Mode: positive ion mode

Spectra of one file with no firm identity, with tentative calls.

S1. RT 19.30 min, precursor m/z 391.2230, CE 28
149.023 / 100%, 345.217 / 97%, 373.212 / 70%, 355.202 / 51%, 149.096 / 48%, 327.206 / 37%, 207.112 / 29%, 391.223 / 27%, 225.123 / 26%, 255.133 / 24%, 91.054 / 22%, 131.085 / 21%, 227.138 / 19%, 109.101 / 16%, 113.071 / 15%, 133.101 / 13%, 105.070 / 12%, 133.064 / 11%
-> Best ion formula, uncertain: C21H31N2O5+.
Fragment ions: 391.223 = C21H31N2O5+ precursor | 373.212 = C21H29N2O4+ (loss of H2O) | 355.202 = C21H27N2O3+ (loss of 2 H2O) | 345.217 = C20H29N2O3+ (loss of CH2O2) | 327.206 = C20H27N2O2+ (loss of CH2O2 + H2O) | 255.133 = C12H19N2O4+ | 227.138 = C11H19N2O3+ | 225.123 = C11H17N2O3+ | 207.112 = C11H15N2O2+ | 149.096 = C10H13O+ | 149.023 = C8H5O3+ | 133.101 = C10H13+ | 133.064 = C9H9O+ | 131.085 = C10H11+ | 113.071 = C5H9N2O+ | 109.101 = C8H13+ | 105.070 = C8H9+ | 91.054 = C7H7+

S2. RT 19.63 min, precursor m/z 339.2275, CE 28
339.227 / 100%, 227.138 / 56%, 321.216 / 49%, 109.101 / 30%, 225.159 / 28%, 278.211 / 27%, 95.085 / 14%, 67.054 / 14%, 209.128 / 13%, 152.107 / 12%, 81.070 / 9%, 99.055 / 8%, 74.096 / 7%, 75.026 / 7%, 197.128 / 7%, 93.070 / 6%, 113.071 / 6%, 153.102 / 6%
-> Best ion formula, uncertain: C18H31N2O4+.
Fragment ions: 339.227 = C18H31N2O4+ precursor | 321.216 = C18H29N2O3+ (loss of H2O) | 278.211 = C17H28NO2+ (loss of CH3NO2) | 227.138 = C11H19N2O3+ | 225.159 = C12H21N2O2+ | 209.128 = C11H17N2O2+ | 153.102 = C8H13N2O+ | 152.107 = C9H14NO+ | 113.071 = C5H9N2O+ | 109.101 = C8H13+ | 99.055 = C4H7N2O+ | 95.085 = C7H11+ | 93.070 = C7H9+ | 81.070 = C6H9+ | 74.096 = C4H12N+ | 67.054 = C5H7+

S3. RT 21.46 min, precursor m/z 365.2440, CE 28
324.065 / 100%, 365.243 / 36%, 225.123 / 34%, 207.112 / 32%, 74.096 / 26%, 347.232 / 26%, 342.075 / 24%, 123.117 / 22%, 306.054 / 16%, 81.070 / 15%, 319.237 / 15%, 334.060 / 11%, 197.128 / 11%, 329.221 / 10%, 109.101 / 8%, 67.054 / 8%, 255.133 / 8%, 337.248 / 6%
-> Best ion formula, uncertain: C20H33N2O4+.
Fragment ions: 365.243 = C20H33N2O4+ precursor | 347.232 = C20H31N2O3+ (loss of H2O) | 337.248 = C19H33N2O3+ (loss of CO) | 329.221 = C20H29N2O2+ (loss of 2 H2O) | 319.237 = C19H31N2O2+ (loss of CH2O2) | 255.133 = C12H19N2O4+ | 225.123 = C11H17N2O3+ | 207.112 = C11H15N2O2+ | 123.117 = C9H15+ | 109.101 = C8H13+ | 81.070 = C6H9+ | 74.096 = C4H12N+ | 67.054 = C5H7+

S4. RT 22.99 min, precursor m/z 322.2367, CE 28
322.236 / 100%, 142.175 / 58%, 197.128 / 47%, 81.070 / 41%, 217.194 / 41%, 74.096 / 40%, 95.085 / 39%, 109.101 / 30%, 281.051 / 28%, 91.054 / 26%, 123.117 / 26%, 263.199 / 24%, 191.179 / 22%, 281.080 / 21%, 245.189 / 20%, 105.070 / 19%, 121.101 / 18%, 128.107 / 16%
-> Best ion formula, uncertain: C19H32NO3+.
Fragment ions: 322.236 = C19H32NO3+ precursor | 245.189 = C17H25O+ (loss of C2H7NO2) | 217.194 = C16H25+ | 191.179 = C14H23+ | 128.107 = C7H14NO+ | 123.117 = C9H15+ | 121.101 = C9H13+ | 109.101 = C8H13+ | 105.070 = C8H9+ | 95.085 = C7H11+ | 91.054 = C7H7+ | 81.070 = C6H9+ | 74.096 = C4H12N+
